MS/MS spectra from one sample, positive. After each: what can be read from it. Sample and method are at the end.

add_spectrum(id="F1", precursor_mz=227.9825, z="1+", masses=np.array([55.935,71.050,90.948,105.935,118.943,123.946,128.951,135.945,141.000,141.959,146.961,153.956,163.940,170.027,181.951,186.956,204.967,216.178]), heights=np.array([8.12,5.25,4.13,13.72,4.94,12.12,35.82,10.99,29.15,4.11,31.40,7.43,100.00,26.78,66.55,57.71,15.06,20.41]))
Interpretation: Likely inorganic or metal-containing ion. tR 0.1 min.

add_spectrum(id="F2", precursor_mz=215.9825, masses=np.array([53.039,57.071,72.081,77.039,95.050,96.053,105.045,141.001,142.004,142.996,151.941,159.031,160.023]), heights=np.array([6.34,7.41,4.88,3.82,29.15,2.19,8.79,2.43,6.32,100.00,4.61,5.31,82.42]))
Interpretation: Unknown. tR 0.4 min.

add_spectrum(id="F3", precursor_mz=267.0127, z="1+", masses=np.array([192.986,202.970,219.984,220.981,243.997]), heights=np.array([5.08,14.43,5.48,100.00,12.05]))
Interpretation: Likely inorganic or metal-containing ion. tR 0.6 min.

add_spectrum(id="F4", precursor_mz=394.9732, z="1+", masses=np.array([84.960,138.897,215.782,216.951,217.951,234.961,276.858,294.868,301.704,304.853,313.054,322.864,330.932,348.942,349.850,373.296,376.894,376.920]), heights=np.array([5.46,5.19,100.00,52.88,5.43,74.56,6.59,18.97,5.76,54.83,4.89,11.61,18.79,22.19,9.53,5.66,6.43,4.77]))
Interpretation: Likely inorganic or metal-containing ion. tR 0.6 min.

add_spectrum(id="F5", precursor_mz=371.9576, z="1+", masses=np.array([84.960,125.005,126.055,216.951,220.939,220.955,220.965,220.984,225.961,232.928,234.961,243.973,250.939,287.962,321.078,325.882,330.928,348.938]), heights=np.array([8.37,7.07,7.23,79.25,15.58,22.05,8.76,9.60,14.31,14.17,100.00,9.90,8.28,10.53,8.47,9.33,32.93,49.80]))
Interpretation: Likely inorganic or metal-containing ion. tR 0.6 min.

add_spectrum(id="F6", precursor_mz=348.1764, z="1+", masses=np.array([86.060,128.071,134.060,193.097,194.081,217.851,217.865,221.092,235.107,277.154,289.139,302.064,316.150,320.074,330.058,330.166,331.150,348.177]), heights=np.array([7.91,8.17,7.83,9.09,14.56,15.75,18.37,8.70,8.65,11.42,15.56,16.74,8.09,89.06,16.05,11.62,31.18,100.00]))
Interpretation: Neutral losses: NH3 to 331.150, H2O to 330.166. By mass alone: 134.060 C8H8NO+, 128.071 C6H10NO2+, 86.060 C4H8NO+. tR 0.7 min.

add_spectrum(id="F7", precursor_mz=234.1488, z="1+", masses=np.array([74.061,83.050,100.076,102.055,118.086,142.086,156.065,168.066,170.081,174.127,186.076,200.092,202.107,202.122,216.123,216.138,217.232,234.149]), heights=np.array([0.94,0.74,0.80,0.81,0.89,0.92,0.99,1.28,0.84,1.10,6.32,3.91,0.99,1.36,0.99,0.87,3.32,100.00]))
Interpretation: Best ion formula, uncertain: C14H20NO2+. tR 0.9 min.

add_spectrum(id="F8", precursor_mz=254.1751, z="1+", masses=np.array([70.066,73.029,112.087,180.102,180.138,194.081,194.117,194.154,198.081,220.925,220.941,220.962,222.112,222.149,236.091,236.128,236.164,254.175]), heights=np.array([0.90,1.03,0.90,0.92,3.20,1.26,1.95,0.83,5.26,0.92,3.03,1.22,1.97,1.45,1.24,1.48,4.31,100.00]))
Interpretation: Best ion formula, uncertain: C14H24NO3+. Another ion of the same compound would help confirm this. tR 0.9 min.

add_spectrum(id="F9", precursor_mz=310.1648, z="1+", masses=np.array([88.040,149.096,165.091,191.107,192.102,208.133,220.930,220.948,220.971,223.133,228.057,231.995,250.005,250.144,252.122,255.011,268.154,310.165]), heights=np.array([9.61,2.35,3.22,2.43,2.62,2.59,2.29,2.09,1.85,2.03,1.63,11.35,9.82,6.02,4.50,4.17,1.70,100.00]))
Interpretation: Ion formula C16H24NO5+; adduct and structure open. This scan alone may not settle the call. tR 1.0 min.

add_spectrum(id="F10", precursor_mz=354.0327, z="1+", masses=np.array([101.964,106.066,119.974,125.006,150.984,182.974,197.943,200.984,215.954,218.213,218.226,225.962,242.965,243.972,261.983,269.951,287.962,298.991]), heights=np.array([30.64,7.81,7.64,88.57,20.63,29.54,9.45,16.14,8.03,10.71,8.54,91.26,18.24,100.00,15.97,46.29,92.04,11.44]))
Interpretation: Likely inorganic or metal-containing ion. tR 1.2 min.

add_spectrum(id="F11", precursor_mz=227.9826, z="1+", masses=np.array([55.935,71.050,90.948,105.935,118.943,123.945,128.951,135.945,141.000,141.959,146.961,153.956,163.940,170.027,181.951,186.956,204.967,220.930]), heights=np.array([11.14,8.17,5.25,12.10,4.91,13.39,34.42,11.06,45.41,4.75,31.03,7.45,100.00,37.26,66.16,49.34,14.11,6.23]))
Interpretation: Likely inorganic or metal-containing ion. tR 1.2 min.

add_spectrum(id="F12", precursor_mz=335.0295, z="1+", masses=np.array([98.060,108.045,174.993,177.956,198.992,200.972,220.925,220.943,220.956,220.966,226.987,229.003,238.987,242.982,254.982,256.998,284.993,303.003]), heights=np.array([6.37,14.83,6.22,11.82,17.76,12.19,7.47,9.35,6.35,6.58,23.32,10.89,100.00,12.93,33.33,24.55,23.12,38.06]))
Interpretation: Probably not a sample metabolite as such: iron adduct ion, FeC10H17NO8+. tR 1.3 min.

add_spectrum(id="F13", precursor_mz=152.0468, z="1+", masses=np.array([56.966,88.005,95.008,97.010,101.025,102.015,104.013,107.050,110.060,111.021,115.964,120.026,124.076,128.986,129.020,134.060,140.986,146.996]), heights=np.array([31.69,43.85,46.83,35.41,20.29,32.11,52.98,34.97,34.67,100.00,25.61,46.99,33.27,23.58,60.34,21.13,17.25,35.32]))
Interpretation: By mass alone: 107.050 C7H7O+. tR 1.3 min.

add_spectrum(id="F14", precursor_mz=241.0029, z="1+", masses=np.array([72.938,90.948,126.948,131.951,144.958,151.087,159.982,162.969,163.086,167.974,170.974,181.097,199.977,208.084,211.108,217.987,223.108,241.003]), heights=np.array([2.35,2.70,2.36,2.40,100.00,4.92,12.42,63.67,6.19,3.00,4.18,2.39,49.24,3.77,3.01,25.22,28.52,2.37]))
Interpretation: Likely inorganic or metal-containing ion. tR 1.4 min.

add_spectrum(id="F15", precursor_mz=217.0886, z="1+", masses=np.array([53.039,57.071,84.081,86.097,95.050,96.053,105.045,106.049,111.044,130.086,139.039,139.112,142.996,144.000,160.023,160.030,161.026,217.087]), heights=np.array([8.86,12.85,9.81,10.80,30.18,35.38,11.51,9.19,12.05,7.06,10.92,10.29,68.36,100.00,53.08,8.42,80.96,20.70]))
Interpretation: Probably not a sample metabolite as such: magnesium adduct ion, MgC4H16N3O4Na+. tR 1.5 min.

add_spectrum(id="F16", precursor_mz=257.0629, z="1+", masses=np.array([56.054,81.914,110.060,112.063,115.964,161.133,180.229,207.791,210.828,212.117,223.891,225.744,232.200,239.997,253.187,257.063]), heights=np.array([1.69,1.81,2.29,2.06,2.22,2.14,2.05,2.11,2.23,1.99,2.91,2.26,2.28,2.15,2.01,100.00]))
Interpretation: Best ion formula, uncertain: C9H14NaO7+. Another ion of the same compound would help confirm this. tR 1.6 min.

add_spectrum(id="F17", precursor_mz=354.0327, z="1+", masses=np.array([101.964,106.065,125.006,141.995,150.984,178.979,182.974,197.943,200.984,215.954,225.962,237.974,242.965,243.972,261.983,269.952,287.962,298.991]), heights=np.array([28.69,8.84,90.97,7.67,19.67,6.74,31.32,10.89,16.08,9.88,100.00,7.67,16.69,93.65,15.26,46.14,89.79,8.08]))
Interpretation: Likely inorganic or metal-containing ion. tR 1.6 min.

add_spectrum(id="F18", precursor_mz=247.1075, z="1+", masses=np.array([86.097,88.040,97.029,114.055,126.055,127.039,132.102,156.065,201.102,201.124,220.928,220.944,220.955,220.965,223.919,229.097,229.133,247.108]), heights=np.array([6.11,3.84,2.93,2.15,2.86,3.34,3.70,6.22,4.38,6.08,7.77,2.35,3.31,3.58,2.29,23.78,4.00,100.00]), annotation=["","C3H6NO2+ (C10H9NO lost)","C5H5O2+ (C8H10N2O lost)","C5H8NO2+ (C8H7NO lost)","C6H8NO2+ (C7H7NO lost)","C6H7O3+ (C7H8N2 lost)","","C7H10NO3+ (C6H5N lost)","C12H13N2O+ (CH2O2 lost)","","","","","","","C13H13N2O2+ (H2O lost)","","C13H15N2O3+ (precursor)"])
Interpretation: Ion C13H15N2O3+, likely [M+H]+ of C13H14N2O3; structure open. tR 1.7 min.

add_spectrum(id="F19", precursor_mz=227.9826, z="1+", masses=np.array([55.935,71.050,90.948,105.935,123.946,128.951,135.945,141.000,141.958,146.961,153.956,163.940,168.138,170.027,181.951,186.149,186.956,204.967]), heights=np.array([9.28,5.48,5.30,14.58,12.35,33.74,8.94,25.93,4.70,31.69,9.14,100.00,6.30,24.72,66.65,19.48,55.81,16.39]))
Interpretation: Likely inorganic or metal-containing ion. tR 1.8 min.

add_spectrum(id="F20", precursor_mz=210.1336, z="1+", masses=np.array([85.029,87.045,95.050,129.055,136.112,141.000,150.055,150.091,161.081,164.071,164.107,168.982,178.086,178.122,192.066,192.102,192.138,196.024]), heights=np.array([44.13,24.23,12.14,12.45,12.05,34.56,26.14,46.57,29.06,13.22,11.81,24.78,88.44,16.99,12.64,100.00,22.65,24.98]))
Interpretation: Ion formula C8H20NO5+; adduct and structure open. This scan alone may not settle the call. tR 1.8 min.

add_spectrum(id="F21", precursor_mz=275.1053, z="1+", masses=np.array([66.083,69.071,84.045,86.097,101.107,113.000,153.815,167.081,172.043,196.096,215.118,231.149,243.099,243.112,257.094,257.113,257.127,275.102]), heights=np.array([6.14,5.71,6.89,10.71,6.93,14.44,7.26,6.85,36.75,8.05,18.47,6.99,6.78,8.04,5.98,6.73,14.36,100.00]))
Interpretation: By mass alone: 101.107 C5H13N2+, 86.097 C5H12N+, 84.045 C4H6NO+, 69.071 C5H9+. tR 1.8 min.

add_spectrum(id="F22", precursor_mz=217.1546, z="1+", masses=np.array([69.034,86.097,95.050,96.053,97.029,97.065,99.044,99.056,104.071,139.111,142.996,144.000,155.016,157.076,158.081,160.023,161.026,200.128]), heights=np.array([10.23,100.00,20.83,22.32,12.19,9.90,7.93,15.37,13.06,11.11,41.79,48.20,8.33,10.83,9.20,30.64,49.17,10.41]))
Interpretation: Best ion formula, uncertain: C10H21N2O3+. tR 1.8 min.

add_spectrum(id="F23", precursor_mz=210.1125, z="1+", masses=np.array([85.029,95.049,101.060,110.097,127.869,141.000,148.076,149.940,150.091,151.937,164.107,168.896,178.086,178.123,186.906,192.102,192.138,210.113]), heights=np.array([1.97,2.04,1.97,2.05,2.24,7.40,2.88,3.88,12.14,5.00,13.60,1.98,35.08,5.37,25.63,72.61,3.42,100.00]), annotation=["","","","","","","","","C9H12NO+ (C2H4O2 lost)","","C10H14NO+ (CH2O2 lost)","","C10H12NO2+ (CH4O lost)","","","C11H14NO2+ (H2O lost)","","C11H16NO3+ (precursor)"])
Interpretation: Ion C11H16NO3+, likely [M+H]+ of C11H15NO3; structure open. tR 2.0 min.

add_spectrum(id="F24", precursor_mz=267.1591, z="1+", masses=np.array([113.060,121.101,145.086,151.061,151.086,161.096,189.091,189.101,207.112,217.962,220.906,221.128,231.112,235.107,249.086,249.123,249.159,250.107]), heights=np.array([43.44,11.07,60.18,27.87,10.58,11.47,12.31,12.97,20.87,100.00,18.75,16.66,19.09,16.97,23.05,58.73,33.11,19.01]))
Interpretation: Neutral losses: C6H10O4 to 121.101. By mass alone: 161.096 C11H13O+, 145.086 C7H13O3+, 121.101 C9H13+, 113.060 C6H9O2+. tR 2.0 min.

add_spectrum(id="F25", precursor_mz=315.1911, z="1+", masses=np.array([83.049,111.044,176.106,194.118,204.101,220.925,220.941,220.952,220.962,222.112,226.143,236.128,254.139,283.165,287.196,292.078,297.180,315.191]), heights=np.array([1.64,1.07,1.84,3.37,1.64,2.73,1.23,1.50,1.36,3.00,2.12,1.70,10.72,4.02,1.98,1.71,5.96,100.00]), annotation=["C5H7O+","C6H7O2+","","C11H16NO2+ (C4H11NO3 lost)","C12H14NO2+ (C3H13NO3 lost)","","","","","C12H16NO3+ (C3H11NO2 lost)","C12H20NO3+ (C3H7NO2 lost)","C13H18NO3+ (C2H9NO2 lost)","C13H20NO4+ (C2H7NO lost)","","","","","C15H27N2O5+ (precursor)"])
Interpretation: Best ion formula, uncertain: C15H27N2O5+. tR 2.1 min.

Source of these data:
Source given for the study: environmental samples
Preparation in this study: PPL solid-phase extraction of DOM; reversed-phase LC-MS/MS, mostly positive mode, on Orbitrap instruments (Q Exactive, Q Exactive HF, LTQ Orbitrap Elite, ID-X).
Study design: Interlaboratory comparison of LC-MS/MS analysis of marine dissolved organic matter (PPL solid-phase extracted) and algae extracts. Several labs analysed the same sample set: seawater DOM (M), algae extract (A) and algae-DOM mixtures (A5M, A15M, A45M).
Extract: PPL solid-phase extraction
Material: algae extract 15% in marine DOM
Method: laboratory 8
Study: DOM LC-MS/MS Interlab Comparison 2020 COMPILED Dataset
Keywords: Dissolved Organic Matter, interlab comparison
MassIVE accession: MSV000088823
